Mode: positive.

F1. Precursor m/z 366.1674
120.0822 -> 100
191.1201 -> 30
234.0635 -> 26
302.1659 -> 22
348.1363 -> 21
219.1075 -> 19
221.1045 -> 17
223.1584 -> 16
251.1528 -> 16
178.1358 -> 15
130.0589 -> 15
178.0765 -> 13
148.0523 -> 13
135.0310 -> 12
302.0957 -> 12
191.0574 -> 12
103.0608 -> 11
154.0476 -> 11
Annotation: Ion formula probably C17H24N3O6+. This scan alone may not settle the call. Confidence 0.64. RT 154 s.
Ranked candidates for C17H23N3O6 [M+H]+: Ala-Phe-Glu, CC(N)C(=O)NC(Cc1ccccc1)C(=O)NC(CCC(=O)O)C(=O)O: 0.07; Phe-Ala-Glu, CC(NC(=O)C(N)Cc1ccccc1)C(=O)NC(CCC(=O)O)C(=O)O: 0.04; not listed: 0.89

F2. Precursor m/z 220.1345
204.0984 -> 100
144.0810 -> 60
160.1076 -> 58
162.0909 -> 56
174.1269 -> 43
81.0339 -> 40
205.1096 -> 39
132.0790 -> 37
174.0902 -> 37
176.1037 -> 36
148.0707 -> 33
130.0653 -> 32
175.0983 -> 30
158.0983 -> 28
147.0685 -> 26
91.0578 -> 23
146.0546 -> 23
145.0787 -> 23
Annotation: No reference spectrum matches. No confident formula. Low-mass fragments fit 144.0810 C10H10N+, 130.0653 C9H8N+. RT 155 s.

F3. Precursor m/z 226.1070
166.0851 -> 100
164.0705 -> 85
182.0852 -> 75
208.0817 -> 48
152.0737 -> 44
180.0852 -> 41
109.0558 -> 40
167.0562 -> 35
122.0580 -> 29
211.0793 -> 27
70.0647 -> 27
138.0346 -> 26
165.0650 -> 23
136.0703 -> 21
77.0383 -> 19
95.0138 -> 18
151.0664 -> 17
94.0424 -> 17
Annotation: C11H16NO4+; most likely C11H15NO4 as [M+H]+. No structure assigned. RT 155 s.

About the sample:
Source given for the study: vinegar
Mass spectrometer: Agilent 5977B,  TripleTOF5600
Material: commercial vinegar
Data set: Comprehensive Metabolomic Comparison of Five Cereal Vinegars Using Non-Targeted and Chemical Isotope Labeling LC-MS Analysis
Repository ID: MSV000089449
